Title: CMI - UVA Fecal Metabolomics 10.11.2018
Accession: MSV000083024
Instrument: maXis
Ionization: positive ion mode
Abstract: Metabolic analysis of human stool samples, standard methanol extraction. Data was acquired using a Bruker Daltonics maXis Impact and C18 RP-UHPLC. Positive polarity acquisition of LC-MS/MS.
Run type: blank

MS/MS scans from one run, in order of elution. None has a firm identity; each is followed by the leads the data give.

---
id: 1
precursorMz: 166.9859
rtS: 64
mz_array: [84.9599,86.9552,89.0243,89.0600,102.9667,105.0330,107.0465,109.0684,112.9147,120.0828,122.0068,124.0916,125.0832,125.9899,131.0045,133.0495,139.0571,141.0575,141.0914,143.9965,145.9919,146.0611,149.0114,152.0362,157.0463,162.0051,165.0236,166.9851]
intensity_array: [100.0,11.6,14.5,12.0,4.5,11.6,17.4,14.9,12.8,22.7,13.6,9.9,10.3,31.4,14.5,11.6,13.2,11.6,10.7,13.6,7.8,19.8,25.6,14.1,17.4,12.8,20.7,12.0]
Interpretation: Likely inorganic or metal-containing ion. This scan alone may not settle the call. Confidence 0.69.

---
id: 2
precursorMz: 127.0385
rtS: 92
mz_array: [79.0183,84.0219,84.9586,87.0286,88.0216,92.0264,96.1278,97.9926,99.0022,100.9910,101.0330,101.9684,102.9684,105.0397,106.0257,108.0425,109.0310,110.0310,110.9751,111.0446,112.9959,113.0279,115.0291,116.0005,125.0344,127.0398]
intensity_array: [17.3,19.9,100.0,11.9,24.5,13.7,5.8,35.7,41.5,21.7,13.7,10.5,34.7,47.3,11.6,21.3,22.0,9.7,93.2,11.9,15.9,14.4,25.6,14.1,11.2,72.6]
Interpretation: Tentative composition C6H7O3+. This scan alone may not settle the call. Much of the strong signal is not assigned to this ion.

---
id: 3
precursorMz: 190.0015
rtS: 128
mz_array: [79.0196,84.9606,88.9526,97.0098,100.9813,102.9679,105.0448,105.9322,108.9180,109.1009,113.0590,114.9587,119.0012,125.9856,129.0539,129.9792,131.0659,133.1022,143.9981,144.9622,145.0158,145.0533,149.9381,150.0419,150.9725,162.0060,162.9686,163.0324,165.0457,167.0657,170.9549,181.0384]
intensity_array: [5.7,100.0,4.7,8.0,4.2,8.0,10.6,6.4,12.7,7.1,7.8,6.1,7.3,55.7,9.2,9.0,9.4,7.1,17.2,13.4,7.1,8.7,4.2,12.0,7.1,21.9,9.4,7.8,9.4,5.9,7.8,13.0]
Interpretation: Likely inorganic or metal-containing ion. This scan alone may not settle the call. Confidence 0.72.

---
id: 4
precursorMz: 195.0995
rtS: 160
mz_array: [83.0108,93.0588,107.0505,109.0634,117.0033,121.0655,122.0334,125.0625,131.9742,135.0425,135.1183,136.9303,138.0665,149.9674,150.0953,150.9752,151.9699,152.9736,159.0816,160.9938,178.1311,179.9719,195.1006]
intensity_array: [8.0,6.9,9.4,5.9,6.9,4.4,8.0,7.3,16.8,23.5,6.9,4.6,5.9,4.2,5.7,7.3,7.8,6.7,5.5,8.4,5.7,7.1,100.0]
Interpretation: Tentative composition C9H16NaO3+. This scan alone may not settle the call.

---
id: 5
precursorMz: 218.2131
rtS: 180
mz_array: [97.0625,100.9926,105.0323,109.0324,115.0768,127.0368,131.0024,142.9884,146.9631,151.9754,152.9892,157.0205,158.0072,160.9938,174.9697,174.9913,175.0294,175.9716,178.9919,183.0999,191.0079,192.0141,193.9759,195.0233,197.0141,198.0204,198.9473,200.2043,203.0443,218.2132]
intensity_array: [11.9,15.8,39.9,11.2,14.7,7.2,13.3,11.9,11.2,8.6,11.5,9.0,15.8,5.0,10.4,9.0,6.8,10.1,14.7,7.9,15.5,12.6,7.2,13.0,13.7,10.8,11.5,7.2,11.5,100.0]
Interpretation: Tentative composition C12H28NO2+. This scan alone may not settle the call. Much of the strong signal is not assigned to this ion.

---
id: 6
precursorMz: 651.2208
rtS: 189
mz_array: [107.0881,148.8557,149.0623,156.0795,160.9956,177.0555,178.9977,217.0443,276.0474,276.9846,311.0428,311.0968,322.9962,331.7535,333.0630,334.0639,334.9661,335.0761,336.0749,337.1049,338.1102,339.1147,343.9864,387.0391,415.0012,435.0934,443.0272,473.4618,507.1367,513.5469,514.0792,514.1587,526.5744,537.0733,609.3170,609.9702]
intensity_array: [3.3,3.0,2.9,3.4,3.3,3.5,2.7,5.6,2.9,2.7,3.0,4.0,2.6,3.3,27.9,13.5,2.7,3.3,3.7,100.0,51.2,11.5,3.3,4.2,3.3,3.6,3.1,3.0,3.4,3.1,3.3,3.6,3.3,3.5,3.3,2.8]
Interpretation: [2M+Na]+ of C18H18O5; best candidate, uncertain: Diethylene glycol dibenzoate, O=C(OCCOCCOC(=O)c1ccccc1)c1ccccc1. This ion alone may not settle the call. Confidence 0.64.

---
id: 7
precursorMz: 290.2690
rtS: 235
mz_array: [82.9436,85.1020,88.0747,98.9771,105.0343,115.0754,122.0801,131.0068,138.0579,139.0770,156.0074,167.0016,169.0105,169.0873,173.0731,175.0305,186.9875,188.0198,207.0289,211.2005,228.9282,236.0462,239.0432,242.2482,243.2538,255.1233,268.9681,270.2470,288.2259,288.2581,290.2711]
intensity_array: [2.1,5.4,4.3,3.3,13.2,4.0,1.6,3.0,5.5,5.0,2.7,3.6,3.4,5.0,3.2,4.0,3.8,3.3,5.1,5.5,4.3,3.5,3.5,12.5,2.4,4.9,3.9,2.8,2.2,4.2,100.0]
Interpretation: Tentative composition C16H36NO3+.

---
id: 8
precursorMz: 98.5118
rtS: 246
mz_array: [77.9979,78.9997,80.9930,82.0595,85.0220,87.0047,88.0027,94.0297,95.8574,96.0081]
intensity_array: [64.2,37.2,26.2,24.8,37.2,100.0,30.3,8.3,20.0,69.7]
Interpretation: Formula: undetermined. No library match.

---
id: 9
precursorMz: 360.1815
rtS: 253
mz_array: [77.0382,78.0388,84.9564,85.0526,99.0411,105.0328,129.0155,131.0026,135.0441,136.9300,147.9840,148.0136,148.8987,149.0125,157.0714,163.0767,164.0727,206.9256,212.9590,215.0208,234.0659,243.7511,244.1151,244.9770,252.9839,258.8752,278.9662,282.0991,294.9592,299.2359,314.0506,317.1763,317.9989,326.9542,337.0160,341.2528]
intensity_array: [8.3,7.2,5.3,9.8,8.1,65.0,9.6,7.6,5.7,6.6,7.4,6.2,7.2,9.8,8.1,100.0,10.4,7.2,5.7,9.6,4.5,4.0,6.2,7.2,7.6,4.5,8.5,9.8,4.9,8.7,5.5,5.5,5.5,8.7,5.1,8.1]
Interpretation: Tentative composition C20H26NO5+. Confidence 0.81.

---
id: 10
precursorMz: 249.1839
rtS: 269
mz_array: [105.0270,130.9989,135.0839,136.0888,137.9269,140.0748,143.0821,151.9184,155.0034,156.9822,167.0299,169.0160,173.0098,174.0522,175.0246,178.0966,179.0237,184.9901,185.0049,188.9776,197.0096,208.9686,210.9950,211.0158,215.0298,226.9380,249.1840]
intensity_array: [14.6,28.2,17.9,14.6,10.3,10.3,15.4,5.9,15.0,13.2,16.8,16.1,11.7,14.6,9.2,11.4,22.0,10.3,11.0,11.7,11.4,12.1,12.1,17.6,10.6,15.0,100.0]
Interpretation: Tentative composition C16H25O2+. May be an in-source fragment. Much of the strong signal is not assigned to this ion.

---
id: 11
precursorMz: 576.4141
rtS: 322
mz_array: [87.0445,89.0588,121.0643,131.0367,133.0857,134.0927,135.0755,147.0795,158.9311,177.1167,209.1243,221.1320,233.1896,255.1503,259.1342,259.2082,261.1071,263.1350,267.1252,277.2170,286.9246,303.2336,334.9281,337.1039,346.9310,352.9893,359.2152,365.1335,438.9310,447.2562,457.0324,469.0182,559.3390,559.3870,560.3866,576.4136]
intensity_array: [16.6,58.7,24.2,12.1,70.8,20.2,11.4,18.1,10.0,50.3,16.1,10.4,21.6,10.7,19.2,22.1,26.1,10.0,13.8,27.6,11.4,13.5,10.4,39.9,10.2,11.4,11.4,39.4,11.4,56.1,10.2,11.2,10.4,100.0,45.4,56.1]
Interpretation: Losses from the precursor: NH3 to 559.3870. Fragments with one fitting formula: 89.0588 C4H9O2+, 87.0445 C4H7O2+. Formula: undetermined. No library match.

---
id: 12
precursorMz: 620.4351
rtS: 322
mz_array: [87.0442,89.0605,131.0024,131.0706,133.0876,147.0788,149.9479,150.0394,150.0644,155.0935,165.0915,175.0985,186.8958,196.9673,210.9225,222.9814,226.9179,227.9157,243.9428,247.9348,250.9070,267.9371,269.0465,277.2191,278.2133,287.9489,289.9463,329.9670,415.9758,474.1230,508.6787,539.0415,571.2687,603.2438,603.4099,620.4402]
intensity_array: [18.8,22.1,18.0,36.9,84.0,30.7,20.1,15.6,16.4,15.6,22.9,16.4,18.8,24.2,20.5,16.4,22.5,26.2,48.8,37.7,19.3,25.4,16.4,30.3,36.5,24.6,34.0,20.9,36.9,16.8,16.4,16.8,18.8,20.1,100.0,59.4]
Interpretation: Losses from the precursor: NH3 to 603.4099. Fragments with one fitting formula: 89.0605 C4H9O2+, 87.0442 C4H7O2+. Formula: undetermined. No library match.

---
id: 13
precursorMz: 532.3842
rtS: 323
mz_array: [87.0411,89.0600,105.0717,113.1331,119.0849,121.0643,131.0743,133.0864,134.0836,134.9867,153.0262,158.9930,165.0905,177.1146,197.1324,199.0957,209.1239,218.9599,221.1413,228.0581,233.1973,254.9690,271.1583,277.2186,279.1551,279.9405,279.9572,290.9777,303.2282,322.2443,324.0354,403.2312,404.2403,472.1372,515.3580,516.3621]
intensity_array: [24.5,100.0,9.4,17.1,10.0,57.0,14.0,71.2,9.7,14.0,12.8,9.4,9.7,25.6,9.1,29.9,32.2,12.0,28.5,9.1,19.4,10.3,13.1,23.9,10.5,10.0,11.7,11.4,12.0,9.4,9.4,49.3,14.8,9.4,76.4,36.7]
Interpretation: Losses from the precursor: NH3 to 515.3580. Tentative composition C28H54NO8+. Confidence 0.78.

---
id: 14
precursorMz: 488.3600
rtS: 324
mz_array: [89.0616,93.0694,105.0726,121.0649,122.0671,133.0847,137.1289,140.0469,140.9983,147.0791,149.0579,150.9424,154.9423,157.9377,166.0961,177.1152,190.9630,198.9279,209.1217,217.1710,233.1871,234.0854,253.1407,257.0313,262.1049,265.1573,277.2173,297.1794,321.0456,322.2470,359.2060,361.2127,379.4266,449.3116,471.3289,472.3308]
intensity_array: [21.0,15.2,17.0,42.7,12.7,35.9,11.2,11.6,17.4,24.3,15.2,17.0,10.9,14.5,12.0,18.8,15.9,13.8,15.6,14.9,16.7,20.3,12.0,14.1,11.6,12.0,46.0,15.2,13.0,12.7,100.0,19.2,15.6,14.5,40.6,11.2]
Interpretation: Tentative composition C26H50NO7+. This scan alone may not settle the call.

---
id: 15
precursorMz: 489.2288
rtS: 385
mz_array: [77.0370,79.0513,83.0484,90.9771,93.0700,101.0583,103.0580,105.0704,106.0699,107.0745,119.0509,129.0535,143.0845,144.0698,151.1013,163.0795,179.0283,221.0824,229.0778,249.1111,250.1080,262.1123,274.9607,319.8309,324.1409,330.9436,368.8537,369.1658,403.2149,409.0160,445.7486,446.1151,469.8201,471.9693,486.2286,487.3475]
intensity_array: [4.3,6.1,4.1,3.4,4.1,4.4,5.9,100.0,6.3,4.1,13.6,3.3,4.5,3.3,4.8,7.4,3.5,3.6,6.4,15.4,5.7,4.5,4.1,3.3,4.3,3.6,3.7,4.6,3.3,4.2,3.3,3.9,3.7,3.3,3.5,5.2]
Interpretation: Tentative composition C30H33O6+. This ion alone may not settle the call. Confidence 0.78.

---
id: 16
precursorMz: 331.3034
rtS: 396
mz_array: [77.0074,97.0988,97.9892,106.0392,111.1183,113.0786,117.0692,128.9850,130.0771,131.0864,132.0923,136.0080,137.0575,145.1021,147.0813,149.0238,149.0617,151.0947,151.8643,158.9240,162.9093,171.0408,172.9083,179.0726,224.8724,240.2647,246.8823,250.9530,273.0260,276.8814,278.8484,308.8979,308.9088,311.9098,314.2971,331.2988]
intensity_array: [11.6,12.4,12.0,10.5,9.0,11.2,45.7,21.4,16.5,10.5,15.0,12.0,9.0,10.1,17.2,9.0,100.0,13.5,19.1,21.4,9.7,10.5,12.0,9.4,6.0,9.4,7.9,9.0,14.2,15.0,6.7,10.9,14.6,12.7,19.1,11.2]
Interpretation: Fragments with one fitting formula: 131.0864 C10H11+, 111.1183 C8H15+. Formula: undetermined. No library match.
